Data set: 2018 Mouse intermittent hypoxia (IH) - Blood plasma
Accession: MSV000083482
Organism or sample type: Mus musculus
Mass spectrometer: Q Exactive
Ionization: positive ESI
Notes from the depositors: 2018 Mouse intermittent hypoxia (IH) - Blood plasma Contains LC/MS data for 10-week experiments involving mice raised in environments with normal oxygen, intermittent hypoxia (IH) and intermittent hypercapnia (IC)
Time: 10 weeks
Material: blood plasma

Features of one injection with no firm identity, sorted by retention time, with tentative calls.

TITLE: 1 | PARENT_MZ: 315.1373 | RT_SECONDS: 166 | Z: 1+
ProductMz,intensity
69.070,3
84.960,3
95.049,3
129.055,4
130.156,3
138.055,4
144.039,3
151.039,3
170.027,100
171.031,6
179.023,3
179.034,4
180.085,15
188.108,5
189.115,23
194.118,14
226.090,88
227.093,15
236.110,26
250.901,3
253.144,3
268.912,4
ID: Candidate ion formulas, none certain: C14H23N2O4S+ 0.43. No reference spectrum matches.

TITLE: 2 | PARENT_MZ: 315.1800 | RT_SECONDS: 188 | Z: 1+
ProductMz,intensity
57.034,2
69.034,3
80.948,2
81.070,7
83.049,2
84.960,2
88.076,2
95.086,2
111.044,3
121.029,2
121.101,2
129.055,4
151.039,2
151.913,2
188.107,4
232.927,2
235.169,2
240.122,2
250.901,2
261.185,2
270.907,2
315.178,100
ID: By mass alone: 129.055 C6H9O3+, 121.101 C9H13+, 111.044 C6H7O2+, 88.076 C4H10NO+, 83.049 C5H7O+, 81.070 C6H9+, 69.034 C4H5O+, 57.034 C3H5O+. No formula scored well. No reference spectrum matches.

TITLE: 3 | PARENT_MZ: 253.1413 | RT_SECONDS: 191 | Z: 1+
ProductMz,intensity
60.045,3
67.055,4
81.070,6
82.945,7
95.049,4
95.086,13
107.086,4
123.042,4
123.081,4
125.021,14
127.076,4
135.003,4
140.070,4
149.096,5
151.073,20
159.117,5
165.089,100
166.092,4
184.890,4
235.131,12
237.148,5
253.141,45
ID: Precursor loses H2O to 235.131. Main product ions: 165.089 C8H14NaO2+, 151.073 C7H12NaO2+. Tentative composition C12H22NaO4+.

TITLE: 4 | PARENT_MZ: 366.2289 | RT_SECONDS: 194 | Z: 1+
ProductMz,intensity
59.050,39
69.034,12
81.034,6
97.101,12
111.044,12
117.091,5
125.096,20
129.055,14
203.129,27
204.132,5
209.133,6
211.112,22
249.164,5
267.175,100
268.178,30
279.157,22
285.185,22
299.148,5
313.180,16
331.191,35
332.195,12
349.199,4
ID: Precursor loses H2O + NH3 to 331.191. Assigned ions: 331.191 C20H27O4+, 285.185 C19H25O2+, 267.175 C19H23O+, 203.129 C10H19O4+, 125.096 C8H13O+, 59.050 C3H7O+. Tentative composition C20H32NO5+.

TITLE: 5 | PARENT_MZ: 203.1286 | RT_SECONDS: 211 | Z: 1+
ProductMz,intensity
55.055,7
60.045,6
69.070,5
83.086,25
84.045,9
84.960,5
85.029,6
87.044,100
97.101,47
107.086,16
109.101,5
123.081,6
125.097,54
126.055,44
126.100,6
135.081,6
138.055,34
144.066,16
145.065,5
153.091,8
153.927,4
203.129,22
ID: Peaks explained: 125.097 C8H13O+, 97.101 C7H13+, 87.044 C4H7O2+. Ion C10H19O4+, likely [M+H]+ of C10H18O4; structure open.

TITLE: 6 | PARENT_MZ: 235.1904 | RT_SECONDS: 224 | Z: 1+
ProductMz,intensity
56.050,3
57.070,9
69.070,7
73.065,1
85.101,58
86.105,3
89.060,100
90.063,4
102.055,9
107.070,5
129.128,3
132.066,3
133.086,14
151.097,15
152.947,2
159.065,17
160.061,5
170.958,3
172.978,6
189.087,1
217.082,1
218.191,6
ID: Main product ions: 151.097 C6H15O4+, 133.086 C6H13O3+, 89.060 C4H9O2+, 85.101 C6H13+, 69.070 C5H9+, 57.070 C4H9+. [M+H]+ of C12H26O4; best candidate, uncertain: 2-[2-(2-hexoxyethoxy)ethoxy]ethanol, CCCCCCOCCOCCOCCO.
Chance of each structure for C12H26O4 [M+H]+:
2-[2-(2-hexoxyethoxy)ethoxy]ethanol, CCCCCCOCCOCCOCCO 54%
2-[2-[2-(4-methylpentoxy)ethoxy]ethoxy]ethanol, CC(C)CCCOCCOCCOCCO 11%
CCC(C)CCOCCOCCOCCO (in silico) 3%
not listed 32%

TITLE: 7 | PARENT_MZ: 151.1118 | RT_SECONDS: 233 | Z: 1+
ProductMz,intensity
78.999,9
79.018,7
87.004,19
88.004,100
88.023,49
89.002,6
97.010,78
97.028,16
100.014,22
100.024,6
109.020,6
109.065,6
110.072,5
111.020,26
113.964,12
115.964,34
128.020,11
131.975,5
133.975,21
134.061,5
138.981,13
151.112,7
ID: Tentative composition C10H15O+. The call may need more than this one scan. Much of the strong signal is not assigned to this ion.

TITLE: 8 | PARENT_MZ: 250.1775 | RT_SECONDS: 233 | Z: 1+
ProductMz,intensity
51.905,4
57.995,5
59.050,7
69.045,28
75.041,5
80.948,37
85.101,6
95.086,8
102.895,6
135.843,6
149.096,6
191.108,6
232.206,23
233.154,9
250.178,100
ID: Composition C13H25NNaO2+; not identified further. This ion alone may not settle the call.

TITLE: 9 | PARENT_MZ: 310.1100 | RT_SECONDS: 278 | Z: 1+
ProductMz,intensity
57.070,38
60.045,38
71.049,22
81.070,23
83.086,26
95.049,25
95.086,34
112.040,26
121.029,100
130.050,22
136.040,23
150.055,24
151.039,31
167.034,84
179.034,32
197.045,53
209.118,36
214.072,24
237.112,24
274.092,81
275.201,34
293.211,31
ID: By mass alone: 112.040 C5H6NO2+, 95.086 C7H11+, 95.049 C6H7O+, 83.086 C6H11+, 81.070 C6H9+, 71.049 C4H7O+, 60.045 C2H6NO+, 57.070 C4H9+. No formula scored well. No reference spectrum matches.

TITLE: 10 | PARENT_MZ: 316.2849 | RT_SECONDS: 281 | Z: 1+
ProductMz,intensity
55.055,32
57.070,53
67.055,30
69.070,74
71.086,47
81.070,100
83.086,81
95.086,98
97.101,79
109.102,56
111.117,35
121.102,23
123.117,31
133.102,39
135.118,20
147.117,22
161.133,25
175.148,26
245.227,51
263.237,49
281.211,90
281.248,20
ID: Precursor loses H2O + NH3 to 281.248. Fragment formulas: 95.086 C7H11+, 83.086 C6H11+, 81.070 C6H9+. Ion C18H38NO3+, likely [M+NH4]+ of C18H34O3; structure open.
Chance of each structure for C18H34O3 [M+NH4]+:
FA 18:1+1O, CCCCCCCCC1OC1CCCCCCCC(=O)O 30%
10-Oxooctadecanoic acid, CCCCCCCCC(=O)CCCCCCCCC(=O)O 9%
not listed 61%

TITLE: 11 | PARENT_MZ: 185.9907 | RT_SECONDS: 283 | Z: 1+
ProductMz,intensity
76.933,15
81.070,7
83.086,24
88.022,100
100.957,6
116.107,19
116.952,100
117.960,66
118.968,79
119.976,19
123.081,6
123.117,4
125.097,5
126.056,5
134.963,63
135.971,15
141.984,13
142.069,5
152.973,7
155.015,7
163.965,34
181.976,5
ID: Reads as inorganic or metal-containing ion.

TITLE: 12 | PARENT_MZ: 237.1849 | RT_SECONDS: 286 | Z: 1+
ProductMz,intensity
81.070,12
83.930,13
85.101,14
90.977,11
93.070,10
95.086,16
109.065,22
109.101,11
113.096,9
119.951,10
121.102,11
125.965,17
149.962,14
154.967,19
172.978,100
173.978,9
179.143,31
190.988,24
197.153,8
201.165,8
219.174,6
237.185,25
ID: Fragment formulas: 179.143 C12H19O+, 109.065 C7H9O+. Composition C15H25O2+; not identified further. Much of the strong signal is not assigned to this ion.

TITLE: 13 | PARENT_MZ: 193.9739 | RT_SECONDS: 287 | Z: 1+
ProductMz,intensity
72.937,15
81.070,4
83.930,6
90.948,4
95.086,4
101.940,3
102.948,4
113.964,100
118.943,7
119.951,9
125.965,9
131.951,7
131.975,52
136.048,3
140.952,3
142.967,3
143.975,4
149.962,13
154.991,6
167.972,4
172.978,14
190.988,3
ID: Reads as inorganic or metal-containing ion.

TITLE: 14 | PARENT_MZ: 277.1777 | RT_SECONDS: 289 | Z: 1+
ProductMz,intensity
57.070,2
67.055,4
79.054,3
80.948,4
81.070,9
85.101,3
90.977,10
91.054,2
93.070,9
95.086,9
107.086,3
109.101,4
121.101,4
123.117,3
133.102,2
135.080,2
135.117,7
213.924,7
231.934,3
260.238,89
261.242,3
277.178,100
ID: Composition C15H26NaO3+; not identified further. This ion alone may not settle the call.

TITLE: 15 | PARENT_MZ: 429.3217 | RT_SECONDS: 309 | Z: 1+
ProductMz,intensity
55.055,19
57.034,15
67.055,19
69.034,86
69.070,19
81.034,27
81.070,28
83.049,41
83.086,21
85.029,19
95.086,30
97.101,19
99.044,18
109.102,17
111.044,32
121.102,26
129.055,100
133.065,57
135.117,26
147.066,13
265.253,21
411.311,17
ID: Precursor loses H2O to 411.311. Fragment formulas: 133.065 C9H9O+, 129.055 C6H9O3+, 111.044 C6H7O2+, 95.086 C7H11+, 83.049 C5H7O+, 69.034 C4H5O+. Tentatively Sorbitan monooleate, CCCCCCCCC=CCCCCCCCC(=O)OCC(O)C1OCC(O)C1O or a related isomer (C24H44O6, [M+H]+). Class: Fatty Acyls.
Chance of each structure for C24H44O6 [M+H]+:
Sorbitan monooleate, CCCCCCCCC=CCCCCCCCC(=O)OCC(O)C1OCC(O)C1O 65%
CCCCCCCCC=CCCCCCCCC(=O)OC(CO)C1OCC(O)C1O 5%
not listed 30%

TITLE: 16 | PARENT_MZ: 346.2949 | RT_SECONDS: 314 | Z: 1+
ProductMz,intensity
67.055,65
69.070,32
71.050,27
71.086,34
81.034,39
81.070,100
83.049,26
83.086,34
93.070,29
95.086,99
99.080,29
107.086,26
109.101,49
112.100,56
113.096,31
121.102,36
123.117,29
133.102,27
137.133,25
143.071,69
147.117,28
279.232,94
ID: Fragment formulas: 95.086 C7H11+, 81.070 C6H9+. Ion C19H40NO4+, likely [M+NH4]+ of C19H36O4; structure open.

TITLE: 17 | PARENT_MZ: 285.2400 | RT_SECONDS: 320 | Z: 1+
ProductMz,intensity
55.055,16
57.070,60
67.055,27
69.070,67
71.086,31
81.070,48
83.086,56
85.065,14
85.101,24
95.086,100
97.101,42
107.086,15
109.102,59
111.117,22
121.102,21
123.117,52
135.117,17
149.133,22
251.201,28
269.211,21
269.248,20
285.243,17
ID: By mass alone: 85.101 C6H13+, 83.086 C6H11+, 81.070 C6H9+, 71.086 C5H11+, 69.070 C5H9+, 67.055 C5H7+, 57.070 C4H9+, 55.055 C4H7+. No formula scored well. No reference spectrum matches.

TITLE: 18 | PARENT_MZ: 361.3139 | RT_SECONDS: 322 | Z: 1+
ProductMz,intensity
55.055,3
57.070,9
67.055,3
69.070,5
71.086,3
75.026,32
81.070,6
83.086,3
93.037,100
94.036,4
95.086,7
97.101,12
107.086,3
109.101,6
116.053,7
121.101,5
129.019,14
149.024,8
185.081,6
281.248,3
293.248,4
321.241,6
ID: By mass alone: 129.019 C5H5O4+, 109.101 C8H13+, 97.101 C7H13+, 95.086 C7H11+, 81.070 C6H9+, 57.070 C4H9+. No formula scored well. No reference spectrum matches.

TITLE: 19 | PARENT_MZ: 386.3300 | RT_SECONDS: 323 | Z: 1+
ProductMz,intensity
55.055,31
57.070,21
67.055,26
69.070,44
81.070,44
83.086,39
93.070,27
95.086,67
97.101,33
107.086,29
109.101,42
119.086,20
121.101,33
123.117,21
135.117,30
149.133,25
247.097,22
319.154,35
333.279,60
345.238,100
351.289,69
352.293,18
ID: By mass alone: 121.101 C9H13+, 109.101 C8H13+, 97.101 C7H13+, 95.086 C7H11+, 83.086 C6H11+, 81.070 C6H9+, 69.070 C5H9+, 55.055 C4H7+. No formula scored well. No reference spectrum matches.

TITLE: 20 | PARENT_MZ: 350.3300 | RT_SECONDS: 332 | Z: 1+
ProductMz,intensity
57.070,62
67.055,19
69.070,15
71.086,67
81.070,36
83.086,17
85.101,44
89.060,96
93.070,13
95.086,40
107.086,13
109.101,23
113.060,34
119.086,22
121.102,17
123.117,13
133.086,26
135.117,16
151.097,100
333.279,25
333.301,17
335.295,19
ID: By mass alone: 133.086 C6H13O3+, 113.060 C6H9O2+, 95.086 C7H11+, 89.060 C4H9O2+, 85.101 C6H13+, 81.070 C6H9+, 71.086 C5H11+, 57.070 C4H9+. No formula scored well. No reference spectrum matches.

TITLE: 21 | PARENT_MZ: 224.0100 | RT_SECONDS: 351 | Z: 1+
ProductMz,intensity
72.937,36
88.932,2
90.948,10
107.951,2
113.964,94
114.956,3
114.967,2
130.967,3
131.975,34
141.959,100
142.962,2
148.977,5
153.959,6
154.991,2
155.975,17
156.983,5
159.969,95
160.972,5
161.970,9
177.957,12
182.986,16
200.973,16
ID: Reads as inorganic or metal-containing ion.

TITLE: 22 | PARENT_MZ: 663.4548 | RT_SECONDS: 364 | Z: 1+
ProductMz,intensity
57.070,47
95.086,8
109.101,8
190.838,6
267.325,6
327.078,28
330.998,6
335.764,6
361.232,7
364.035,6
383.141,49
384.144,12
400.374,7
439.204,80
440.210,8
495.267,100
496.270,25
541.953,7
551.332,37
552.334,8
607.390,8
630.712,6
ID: Main product ions: 551.332 C34H48O4P+, 495.267 C30H40O4P+, 439.204 C26H32O4P+, 383.141 C22H24O4P+, 327.078 C18H16O4P+, 57.070 C4H9+. [M+H]+ of C42H63O4P; best candidate, uncertain: Tris(2,4-di-tert-butylphenyl)phosphate, CC(C)(C)c1ccc(OP(=O)(Oc2ccc(C(C)(C)C)cc2C(C)(C)C)Oc2ccc(C(C)(C)C)cc2C(C)(C)C)c(C(C)(C)C)c1.
Chance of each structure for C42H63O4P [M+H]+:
Tris(2,4-di-tert-butylphenyl)phosphate, CC(C)(C)c1ccc(OP(=O)(Oc2ccc(C(C)(C)C)cc2C(C)(C)C)Oc2ccc(C(C)(C)C)cc2C(C)(C)C)c(C(C)(C)C)c1 52%
not listed 48%
